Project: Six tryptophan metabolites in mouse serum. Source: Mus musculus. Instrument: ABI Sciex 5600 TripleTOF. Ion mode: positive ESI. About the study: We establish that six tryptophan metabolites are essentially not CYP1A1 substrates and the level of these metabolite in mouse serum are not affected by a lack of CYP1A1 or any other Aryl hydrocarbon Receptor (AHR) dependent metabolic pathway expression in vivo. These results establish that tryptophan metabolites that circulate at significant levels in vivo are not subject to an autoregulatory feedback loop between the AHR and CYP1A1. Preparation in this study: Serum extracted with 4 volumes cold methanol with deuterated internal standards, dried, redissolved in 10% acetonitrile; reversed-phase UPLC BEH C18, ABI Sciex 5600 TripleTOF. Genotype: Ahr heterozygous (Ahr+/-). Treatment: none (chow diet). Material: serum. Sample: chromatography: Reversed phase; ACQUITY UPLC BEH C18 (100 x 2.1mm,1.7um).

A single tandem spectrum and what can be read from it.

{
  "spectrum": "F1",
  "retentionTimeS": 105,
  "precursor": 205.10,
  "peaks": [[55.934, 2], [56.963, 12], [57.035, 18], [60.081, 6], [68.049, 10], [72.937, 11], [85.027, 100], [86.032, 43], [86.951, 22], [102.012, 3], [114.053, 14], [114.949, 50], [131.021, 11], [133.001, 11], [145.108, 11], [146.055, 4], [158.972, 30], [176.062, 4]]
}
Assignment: Likely inorganic or metal-containing ion. A better scan would help confirm this. Estimated probability 0.78.
